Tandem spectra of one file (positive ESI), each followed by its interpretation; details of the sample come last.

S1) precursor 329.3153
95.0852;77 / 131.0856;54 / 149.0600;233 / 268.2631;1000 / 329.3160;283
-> Best ion formula, uncertain: C19H41N2O2+. RT = 11.6 min.
Structure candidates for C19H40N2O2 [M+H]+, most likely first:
- N,N-dimethyl-3-(tetradecanoylamino)propan-1-amine oxide, CCCCCCCCCCCCCC(=O)NCCC[N+](C)(C)[O-] (0.43)
- N-[2-(2-hydroxyethylamino)ethyl]pentadecanamide, CCCCCCCCCCCCCCC(=O)NCCNCCO (0.04)
- 6-(2-hydroxyethylamino)-N-undecylhexanamide, CCCCCCCCCCCNC(=O)CCCCCNCCO (0.03)
- none of these (0.50)
Assigned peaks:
- 95.0852 C7H11+
- 131.0856 C10H11+
- 268.2631 C17H34NO+ loss of C2H7NO
- 329.3160 C19H41N2O2+ (precursor)

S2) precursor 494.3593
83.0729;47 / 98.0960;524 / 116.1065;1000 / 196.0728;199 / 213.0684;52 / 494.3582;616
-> Best ion formula, uncertain: C25H53NO6P+. RT = 13.0 min.
Assigned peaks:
- 98.0960 C6H12N+
- 116.1065 C6H14NO+
- 196.0728 C6H15NO4P+
- 494.3582 C25H53NO6P+ (precursor)

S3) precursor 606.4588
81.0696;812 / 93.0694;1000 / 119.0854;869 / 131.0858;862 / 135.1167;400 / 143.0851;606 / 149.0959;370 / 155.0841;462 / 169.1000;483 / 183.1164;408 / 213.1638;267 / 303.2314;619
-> Ion formula C40H61O4+; adduct and structure open. What was isolated is the M+1 isotope of that ion. RT = 13.4 min

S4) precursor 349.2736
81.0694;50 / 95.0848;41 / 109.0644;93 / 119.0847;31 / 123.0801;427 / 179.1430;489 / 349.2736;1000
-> Tentatively 12,15-Epoxy-13,14-dimethyleicosa-10,12,14-trienoic acid, CCCCCc1oc(C=CCCCCCCCCC(=O)O)c(C)c1C or a related isomer (C22H36O3, [M+H]+). RT = 14.3 min.
Structure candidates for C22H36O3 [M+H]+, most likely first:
- 12,15-Epoxy-13,14-dimethyleicosa-10,12,14-trienoic acid, CCCCCc1oc(C=CCCCCCCCCC(=O)O)c(C)c1C (0.53)
- none of these (0.47)
Assigned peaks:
- 81.0694 C6H9+
- 95.0848 C7H11+
- 109.0644 C7H9O+
- 119.0847 C9H11+
- 123.0801 C8H11O+
- 179.1430 C12H19O+
- 349.2736 C22H37O3+ (precursor)

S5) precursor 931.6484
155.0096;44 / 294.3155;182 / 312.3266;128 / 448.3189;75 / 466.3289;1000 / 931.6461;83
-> Best ion formula, uncertain: C46H97N2O12P2+. RT = 14.5 min.
Assigned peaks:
- 155.0096 C3H8O5P+
- 294.3155 C20H40N+
- 931.6461 C46H97N2O12P2+ (precursor)

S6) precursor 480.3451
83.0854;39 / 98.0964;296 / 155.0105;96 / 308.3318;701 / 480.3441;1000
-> C24H51NO6P+; most likely C24H50NO6P as [M+H]+. No structure assigned. RT = 15.0 min

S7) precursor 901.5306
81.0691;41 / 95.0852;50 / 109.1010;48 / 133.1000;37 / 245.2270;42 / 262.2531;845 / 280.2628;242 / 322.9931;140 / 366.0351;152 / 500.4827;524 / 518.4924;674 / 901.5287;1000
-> Small ions: 109.1010 C8H13+, 95.0852 C7H11+. RT = 17.1 min

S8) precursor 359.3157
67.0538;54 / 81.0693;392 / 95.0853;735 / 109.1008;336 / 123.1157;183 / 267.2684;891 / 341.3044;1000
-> Probably MG 18:0, C21H42O4, as [M+H]+. RT = 17.3 min.
Assigned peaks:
- 67.0538 C5H7+
- 81.0693 C6H9+
- 95.0853 C7H11+
- 109.1008 C8H13+
- 123.1157 C9H15+
- 267.2684 C18H35O+ loss of C3H8O3
- 341.3044 C21H41O3+ loss of H2O

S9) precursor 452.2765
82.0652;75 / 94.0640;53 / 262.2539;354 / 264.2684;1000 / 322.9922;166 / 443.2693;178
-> Best ion formula, uncertain: C21H43NO7P+. RT = 17.9 min.
Structure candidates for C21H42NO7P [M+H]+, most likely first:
- CCCCCCCCCCCCCC=CC(O)C(COP(=O)(O)OCCO)NC=O (0.46)
- none of these (0.54)
Assigned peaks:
- 82.0652 C5H8N+
- 94.0640 C6H8N+
- 264.2684 C18H34N+

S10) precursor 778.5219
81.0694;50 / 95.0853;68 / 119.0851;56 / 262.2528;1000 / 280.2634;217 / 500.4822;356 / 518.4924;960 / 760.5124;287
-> Small ions: 119.0851 C9H11+, 95.0853 C7H11+, 81.0694 C6H9+. RT = 18.2 min

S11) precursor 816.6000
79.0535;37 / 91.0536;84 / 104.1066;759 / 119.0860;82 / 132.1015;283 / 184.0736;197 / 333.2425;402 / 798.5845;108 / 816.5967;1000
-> Losses from the precursor: H2O to 798.5845. Small ions: 132.1015 C6H14NO2+, 104.1066 C5H14NO+, 91.0536 C7H7+. Often a marker: 104.1066 (choline); isomers are possible. RT = 19.2 min

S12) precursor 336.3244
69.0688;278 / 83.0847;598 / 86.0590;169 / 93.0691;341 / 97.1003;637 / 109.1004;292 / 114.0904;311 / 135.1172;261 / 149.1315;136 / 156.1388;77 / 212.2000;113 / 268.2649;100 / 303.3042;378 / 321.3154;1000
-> Best ion formula, uncertain: C22H42NO+. RT = 20.3 min.
Assigned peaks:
- 69.0688 C5H9+
- 83.0847 C6H11+
- 86.0590 C4H8NO+
- 93.0691 C7H9+
- 97.1003 C7H13+
- 109.1004 C8H13+
- 114.0904 C6H12NO+
- 135.1172 C10H15+
- 149.1315 C11H17+
- 212.2000 C13H26NO+

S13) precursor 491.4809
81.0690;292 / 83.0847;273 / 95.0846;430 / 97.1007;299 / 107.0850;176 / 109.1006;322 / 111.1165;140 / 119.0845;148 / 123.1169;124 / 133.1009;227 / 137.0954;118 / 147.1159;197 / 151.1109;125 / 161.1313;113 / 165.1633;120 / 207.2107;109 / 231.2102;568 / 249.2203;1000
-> Ranked ion formulas (unconfirmed): C33H63O2+, score 0.87. Assuming C33H63O2+: fragments: 249.2203 C17H29O+, 231.2102 C17H27+, 207.2107 C15H27+, 165.1633 C12H21+, 161.1313 C12H17+, 151.1109 C10H15O+, 147.1159 C11H15+, 137.0954 C9H13O+, 133.1009 C10H13+, 123.1169 C9H15+, 119.0845 C9H11+, 111.1165 C8H15+, 109.1006 C8H13+, 107.0850 C8H11+, 97.1007 C7H13+, 95.0846 C7H11+, 83.0847 C6H11+, 81.0690 C6H9+. RT = 20.4 min

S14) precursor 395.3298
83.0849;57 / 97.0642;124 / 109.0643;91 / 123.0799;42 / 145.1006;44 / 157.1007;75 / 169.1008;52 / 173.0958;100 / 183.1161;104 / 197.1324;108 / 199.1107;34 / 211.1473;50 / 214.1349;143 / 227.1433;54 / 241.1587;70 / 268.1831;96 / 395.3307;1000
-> C28H43O+; most likely C28H42O as [M+H]+. No structure assigned. Likely class: Steroids and steroid derivatives. RT = 20.6 min.
Structure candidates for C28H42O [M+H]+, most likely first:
- CC(C)C(C)CCC(C)C1CCC2=C3C=CC4=CC(=O)CCC4(C)C3CCC21C (0.29)
- Cc1c2c(cc3c1CCC1(C)C3CCC1C(C)CCC(C)C(C)C)CCC(=O)C2 (0.20)
- Cc1c2c(cc3c1CCC1(C)C3C(=O)CC1C(C)CCC(C)C(C)C)CCCC2 (0.03)
- none of these (0.48)
Assigned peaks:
- 83.0849 C6H11+
- 97.0642 C6H9O+
- 109.0643 C7H9O+
- 123.0799 C8H11O+
- 145.1006 C11H13+
- 157.1007 C12H13+
- 169.1008 C13H13+
- 173.0958 C12H13O+
- 183.1161 C14H15+
- 197.1324 C15H17+
- 199.1107 C14H15O+
- 211.1473 C16H19+
- 214.1349 C15H18O+•
- 241.1587 C17H21O+
- 395.3307 C28H43O+ (precursor)

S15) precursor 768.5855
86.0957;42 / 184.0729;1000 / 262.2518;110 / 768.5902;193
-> Best ion formula, uncertain: C44H83NO7P+. RT = 21.8 min.
Assigned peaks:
- 86.0957 C5H12N+
- 184.0729 C5H15NO4P+
- 262.2518 C18H32N+
- 768.5902 C44H83NO7P+ (precursor)

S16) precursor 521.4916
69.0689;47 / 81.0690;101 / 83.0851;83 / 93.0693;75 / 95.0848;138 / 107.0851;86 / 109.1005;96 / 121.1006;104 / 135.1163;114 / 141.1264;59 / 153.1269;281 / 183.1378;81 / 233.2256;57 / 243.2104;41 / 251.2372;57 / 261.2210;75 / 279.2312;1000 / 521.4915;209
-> Ranked ion formulas (unconfirmed): C34H65O3+, score 0.88. Assuming C34H65O3+: fragments: 279.2312 C18H31O2+, 261.2210 C18H29O+, 243.2104 C18H27+, 233.2256 C17H29+, 183.1378 C11H19O2+, 153.1269 C10H17O+, 141.1264 C9H17O+, 135.1163 C10H15+, 121.1006 C9H13+, 109.1005 C8H13+, 107.0851 C8H11+, 95.0848 C7H11+, 93.0693 C7H9+, 83.0851 C6H11+, 81.0690 C6H9+, 69.0689 C5H9+. RT = 22.0 min

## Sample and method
Organism: Montastraea cavernosa
Mass spectrometer: impact II
Preparation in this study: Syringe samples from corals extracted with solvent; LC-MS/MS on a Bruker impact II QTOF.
Material: coral syringe sample
Treatment: probiotic paste
Project: Broward County SCTLD Diseased, Recovered, Healthy Corals, Cultured Symbiodiniaceae
Accession: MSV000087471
